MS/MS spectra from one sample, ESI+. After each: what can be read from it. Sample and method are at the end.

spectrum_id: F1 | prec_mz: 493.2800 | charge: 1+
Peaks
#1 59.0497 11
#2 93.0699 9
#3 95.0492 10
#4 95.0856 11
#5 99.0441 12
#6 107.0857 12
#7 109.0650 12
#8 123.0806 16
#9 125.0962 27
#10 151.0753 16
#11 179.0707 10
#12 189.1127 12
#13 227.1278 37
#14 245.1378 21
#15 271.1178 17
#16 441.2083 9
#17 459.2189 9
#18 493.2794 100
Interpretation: Peaks explained: 245.1378 C12H21O5+, 227.1278 C12H19O4+, 125.0962 C8H13O+. Best ion formula, uncertain: C27H41O8+. RT = 2.7 min

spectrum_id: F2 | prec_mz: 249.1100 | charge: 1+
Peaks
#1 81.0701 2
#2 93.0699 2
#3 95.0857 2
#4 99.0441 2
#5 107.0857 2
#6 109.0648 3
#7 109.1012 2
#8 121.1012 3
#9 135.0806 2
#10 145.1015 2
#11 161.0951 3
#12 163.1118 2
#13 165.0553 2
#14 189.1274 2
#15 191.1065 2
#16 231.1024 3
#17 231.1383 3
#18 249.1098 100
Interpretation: Fragment formulas: 145.1015 C11H13+, 121.1012 C9H13+, 109.0648 C7H9O+, 95.0857 C7H11+, 93.0699 C7H9+, 81.0701 C6H9+. Likely formula C12H18O4 ([M+Na]+, ion C12H18NaO4+). RT = 2.7 min

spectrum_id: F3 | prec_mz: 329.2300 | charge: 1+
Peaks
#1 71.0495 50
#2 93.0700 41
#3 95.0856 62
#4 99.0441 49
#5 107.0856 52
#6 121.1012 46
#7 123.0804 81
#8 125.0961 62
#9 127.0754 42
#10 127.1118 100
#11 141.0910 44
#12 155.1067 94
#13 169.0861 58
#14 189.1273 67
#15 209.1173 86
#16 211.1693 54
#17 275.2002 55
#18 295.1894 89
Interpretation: Main product ions: 295.1894 C17H27O4+, 155.1067 C9H15O2+, 127.1118 C8H15O+. Likely formula C18H32O5 ([M+H]+, ion C18H33O5+). RT = 2.7 min

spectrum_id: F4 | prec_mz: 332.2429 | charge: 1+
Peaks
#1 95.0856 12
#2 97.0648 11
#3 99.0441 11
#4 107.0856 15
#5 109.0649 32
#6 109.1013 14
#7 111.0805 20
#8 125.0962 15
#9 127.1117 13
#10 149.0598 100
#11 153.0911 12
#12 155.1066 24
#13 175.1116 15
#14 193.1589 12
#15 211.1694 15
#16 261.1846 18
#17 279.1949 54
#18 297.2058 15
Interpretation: Main product ions: 279.1949 C17H27O3+, 149.0598 C9H9O2+. Likely formula C17H30O5 ([M+NH4]+, ion C17H34NO5+). RT = 2.7 min

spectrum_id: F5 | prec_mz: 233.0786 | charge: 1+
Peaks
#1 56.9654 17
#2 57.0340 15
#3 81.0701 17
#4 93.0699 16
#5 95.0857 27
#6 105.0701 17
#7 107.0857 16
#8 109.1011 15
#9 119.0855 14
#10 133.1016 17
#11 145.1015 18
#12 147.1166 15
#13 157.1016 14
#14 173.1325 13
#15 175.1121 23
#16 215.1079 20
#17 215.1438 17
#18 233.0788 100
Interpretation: Likely formula C11H14O4 ([M+Na]+, ion C11H14NaO4+). A better scan would help confirm this. RT = 2.7 min

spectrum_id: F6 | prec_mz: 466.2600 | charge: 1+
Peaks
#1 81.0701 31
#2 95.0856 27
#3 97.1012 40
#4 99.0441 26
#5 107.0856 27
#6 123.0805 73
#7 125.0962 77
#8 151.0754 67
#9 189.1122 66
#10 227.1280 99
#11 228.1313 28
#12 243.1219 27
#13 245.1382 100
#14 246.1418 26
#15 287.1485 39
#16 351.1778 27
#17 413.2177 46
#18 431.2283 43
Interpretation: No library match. Formula: undetermined. Fragments with one fitting formula: 125.0962 C8H13O+, 97.1012 C7H13+, 81.0701 C6H9+. RT = 2.7 min

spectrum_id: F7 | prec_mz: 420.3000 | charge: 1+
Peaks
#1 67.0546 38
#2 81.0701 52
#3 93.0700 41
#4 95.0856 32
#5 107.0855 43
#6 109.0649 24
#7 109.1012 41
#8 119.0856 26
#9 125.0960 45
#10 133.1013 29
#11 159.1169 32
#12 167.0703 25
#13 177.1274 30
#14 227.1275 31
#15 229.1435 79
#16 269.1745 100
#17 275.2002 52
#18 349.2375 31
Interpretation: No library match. Formula: undetermined. Fragments with one fitting formula: 125.0960 C8H13O+, 107.0855 C8H11+, 81.0701 C6H9+. RT = 2.7 min

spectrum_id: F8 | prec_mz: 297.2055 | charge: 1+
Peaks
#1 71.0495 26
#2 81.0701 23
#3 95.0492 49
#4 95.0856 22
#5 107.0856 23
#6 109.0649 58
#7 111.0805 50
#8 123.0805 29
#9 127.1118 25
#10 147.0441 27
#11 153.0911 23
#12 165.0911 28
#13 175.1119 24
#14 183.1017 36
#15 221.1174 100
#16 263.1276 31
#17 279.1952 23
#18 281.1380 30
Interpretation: Best ion formula, uncertain: C17H29O4+. A better scan would help confirm this. RT = 2.7 min

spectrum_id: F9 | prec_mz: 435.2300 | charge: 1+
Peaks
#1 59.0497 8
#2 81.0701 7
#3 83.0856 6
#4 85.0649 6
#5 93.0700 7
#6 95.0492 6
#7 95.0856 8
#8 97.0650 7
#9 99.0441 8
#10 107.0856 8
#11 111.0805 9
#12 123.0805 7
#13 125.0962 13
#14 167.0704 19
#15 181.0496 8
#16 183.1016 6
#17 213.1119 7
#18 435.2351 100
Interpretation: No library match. Candidate ion formulas, none certain: C24H36O5P+, score 0.21. Fragments with one fitting formula: 125.0962 C8H13O+, 111.0805 C7H11O+, 59.0497 C3H7O+. RT = 2.7 min

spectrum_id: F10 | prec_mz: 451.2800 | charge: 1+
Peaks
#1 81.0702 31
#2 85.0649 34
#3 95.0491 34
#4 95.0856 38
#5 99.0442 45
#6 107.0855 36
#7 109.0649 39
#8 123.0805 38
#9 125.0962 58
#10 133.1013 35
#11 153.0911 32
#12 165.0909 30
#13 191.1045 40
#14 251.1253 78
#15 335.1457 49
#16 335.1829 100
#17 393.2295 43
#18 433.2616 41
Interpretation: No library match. Formula: undetermined. Fragments with one fitting formula: 125.0962 C8H13O+, 109.0649 C7H9O+, 99.0442 C5H7O2+. RT = 2.7 min

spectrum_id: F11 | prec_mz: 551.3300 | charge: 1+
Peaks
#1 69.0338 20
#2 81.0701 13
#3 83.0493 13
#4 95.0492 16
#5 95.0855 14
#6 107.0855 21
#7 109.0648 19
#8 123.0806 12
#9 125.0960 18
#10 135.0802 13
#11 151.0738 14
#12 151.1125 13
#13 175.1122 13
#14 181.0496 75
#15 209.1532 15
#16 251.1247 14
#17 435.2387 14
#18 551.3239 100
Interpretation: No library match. Candidate ion formulas, none certain: C27H48N2NaO8+, score 0.17. Fragments with one fitting formula: 109.0648 C7H9O+, 107.0855 C8H11+, 69.0338 C4H5O+. RT = 2.7 min

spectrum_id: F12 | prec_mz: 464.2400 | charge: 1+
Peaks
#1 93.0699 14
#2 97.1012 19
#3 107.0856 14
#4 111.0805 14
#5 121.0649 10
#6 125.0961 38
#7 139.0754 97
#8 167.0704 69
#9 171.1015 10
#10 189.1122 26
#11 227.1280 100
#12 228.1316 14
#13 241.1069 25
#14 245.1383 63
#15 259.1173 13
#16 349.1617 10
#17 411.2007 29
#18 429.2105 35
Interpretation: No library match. Candidate ion formulas, none certain: C23H34N3O7+, score 0.16. Fragments with one fitting formula: 125.0961 C8H13O+, 97.1012 C7H13+, 93.0699 C7H9+. RT = 2.7 min

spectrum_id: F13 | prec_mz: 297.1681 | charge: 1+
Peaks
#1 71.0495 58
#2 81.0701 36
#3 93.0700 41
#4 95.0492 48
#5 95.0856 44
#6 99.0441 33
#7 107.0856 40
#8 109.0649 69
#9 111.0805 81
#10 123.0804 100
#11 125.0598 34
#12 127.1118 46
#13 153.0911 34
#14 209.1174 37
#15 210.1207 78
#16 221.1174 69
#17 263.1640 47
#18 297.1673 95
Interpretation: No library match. Formula: undetermined. Fragments with one fitting formula: 111.0805 C7H11O+, 109.0649 C7H9O+, 71.0495 C4H7O+. RT = 2.7 min

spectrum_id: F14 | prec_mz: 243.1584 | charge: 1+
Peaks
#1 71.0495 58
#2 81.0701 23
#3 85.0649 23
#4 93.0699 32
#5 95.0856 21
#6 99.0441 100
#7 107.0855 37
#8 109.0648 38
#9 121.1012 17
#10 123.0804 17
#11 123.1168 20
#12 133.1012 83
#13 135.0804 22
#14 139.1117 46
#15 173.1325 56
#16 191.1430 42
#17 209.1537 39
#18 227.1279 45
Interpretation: Peaks explained: 133.1012 C10H13+, 99.0441 C5H7O2+, 71.0495 C4H7O+. Likely formula C13H22O4 ([M+H]+, ion C13H23O4+). RT = 2.7 min

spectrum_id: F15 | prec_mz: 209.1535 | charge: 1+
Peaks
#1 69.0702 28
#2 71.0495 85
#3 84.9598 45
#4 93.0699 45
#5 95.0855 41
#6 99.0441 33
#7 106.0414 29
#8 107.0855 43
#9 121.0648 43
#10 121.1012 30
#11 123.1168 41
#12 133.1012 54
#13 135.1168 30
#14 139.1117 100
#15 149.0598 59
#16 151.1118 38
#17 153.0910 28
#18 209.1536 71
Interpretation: Assigned ions: 139.1117 C9H15O+, 133.1012 C10H13+, 121.0648 C8H9O+, 107.0855 C8H11+, 93.0699 C7H9+, 71.0495 C4H7O+. Likely formula C13H20O2 ([M+H]+, ion C13H21O2+). RT = 2.7 min

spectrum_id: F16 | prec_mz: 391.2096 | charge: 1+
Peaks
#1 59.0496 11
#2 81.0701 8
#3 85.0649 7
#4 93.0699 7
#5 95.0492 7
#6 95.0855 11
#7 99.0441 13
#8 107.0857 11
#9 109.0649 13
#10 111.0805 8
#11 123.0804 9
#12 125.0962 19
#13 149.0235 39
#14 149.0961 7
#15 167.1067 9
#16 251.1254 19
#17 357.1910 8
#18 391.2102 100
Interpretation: Main product ions: 251.1254 C12H20NaO4+, 149.0235 C8H5O3+, 125.0962 C8H13O+, 109.0649 C7H9O+. Likely formula C20H32O6 ([M+Na]+, ion C20H32NaO6+). RT = 2.8 min

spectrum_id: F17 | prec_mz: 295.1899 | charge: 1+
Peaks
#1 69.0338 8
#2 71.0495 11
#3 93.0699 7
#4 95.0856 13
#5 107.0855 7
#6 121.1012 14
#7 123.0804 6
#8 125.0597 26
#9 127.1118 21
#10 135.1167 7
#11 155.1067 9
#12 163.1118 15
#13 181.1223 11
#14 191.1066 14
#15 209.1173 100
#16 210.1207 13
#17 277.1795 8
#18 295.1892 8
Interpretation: Likely formula C17H26O4 ([M+H]+, ion C17H27O4+). RT = 2.8 min

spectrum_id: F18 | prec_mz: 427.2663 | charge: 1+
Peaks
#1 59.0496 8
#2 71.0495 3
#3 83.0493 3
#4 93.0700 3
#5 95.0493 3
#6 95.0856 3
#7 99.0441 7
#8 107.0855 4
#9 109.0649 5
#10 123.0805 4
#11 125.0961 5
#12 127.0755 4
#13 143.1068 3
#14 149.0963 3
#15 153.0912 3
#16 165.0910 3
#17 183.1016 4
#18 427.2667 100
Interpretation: Likely formula C21H40O7 ([M+Na]+, ion C21H40NaO7+). Another ion of the same compound would help confirm this. RT = 2.8 min

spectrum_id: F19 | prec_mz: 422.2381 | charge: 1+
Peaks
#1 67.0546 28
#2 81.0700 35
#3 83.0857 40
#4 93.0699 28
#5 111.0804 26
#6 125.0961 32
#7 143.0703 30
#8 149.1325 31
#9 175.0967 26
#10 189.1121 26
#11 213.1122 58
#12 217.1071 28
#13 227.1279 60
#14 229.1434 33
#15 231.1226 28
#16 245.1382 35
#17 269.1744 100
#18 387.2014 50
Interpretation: Peaks explained: 387.2014 C19H31O8+, 269.1744 C15H25O4+, 245.1382 C12H21O5+, 227.1279 C12H19O4+, 213.1122 C11H17O4+, 83.0857 C6H11+. Best ion formula, uncertain: C19H36NO9+. RT = 2.8 min

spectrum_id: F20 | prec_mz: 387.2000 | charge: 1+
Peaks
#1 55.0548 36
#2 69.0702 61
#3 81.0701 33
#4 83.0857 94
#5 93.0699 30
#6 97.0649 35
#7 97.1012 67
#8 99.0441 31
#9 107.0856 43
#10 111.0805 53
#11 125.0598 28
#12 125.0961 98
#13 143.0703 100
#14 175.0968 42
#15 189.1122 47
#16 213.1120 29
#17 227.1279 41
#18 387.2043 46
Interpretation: Fragments: 143.0703 C7H11O3+, 125.0961 C8H13O+, 97.1012 C7H13+, 83.0857 C6H11+. Likely formula C19H30O8 ([M+H]+, ion C19H31O8+). RT = 2.8 min

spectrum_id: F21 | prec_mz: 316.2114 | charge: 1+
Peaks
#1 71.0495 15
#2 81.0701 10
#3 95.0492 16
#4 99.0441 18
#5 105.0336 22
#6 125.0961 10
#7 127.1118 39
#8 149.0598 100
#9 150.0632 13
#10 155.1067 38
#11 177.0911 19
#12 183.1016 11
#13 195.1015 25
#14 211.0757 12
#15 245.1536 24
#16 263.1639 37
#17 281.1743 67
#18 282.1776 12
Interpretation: Fragments: 281.1743 C16H25O4+, 155.1067 C9H15O2+, 149.0598 C9H9O2+, 127.1118 C8H15O+. Likely formula C16H26O5 ([M+NH4]+, ion C16H30NO5+). RT = 2.8 min

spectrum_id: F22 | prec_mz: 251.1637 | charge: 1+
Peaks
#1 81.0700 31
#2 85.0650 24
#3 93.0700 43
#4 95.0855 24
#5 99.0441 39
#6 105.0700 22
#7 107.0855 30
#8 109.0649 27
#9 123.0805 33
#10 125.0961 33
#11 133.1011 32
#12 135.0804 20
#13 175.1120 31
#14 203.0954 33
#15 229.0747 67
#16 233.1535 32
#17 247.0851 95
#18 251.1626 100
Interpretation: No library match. Formula: undetermined. Neutral losses: H2O to 233.1535. Fragments with one fitting formula: 125.0961 C8H13O+, 99.0441 C5H7O2+, 93.0700 C7H9+. RT = 2.8 min

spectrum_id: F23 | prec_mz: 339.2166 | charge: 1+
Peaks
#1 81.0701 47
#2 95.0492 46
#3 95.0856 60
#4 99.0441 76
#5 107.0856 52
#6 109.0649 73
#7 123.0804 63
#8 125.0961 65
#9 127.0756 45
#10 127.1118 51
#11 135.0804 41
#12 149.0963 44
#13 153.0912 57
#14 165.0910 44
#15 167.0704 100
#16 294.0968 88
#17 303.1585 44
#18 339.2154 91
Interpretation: Main product ions: 167.0704 C9H11O3+, 125.0961 C8H13O+, 109.0649 C7H9O+, 99.0441 C5H7O2+. Likely formula C19H30O5 ([M+H]+, ion C19H31O5+). RT = 2.8 min

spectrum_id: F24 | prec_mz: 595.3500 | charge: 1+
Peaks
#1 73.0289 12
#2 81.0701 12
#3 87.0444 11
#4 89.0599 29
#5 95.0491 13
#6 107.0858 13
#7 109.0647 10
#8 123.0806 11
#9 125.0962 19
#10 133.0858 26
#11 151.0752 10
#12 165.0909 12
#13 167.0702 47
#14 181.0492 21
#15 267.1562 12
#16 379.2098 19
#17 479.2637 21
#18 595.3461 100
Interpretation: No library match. Formula: undetermined. Fragments with one fitting formula: 125.0962 C8H13O+, 107.0858 C8H11+, 89.0599 C4H9O2+. RT = 2.8 min

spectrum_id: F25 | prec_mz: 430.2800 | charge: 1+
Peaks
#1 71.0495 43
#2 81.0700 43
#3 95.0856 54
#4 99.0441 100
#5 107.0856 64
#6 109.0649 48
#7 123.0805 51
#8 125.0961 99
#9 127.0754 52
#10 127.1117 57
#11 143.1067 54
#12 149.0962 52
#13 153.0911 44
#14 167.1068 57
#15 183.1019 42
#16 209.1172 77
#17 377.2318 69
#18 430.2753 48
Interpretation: Peaks explained: 125.0961 C8H13O+, 99.0441 C5H7O2+. Likely formula C22H36O7 ([M+NH4]+, ion C22H40NO7+). RT = 2.8 min

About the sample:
Source: Homo sapiens
Acquired on: Q Exactive
Study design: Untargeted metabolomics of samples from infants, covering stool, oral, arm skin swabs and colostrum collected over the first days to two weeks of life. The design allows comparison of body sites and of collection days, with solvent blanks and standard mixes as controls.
This injection: time: day 5; method: C18 reverse phase, positive ESI, Q Exactive; extract: ethanol-water (9:1); material: arm skin swab
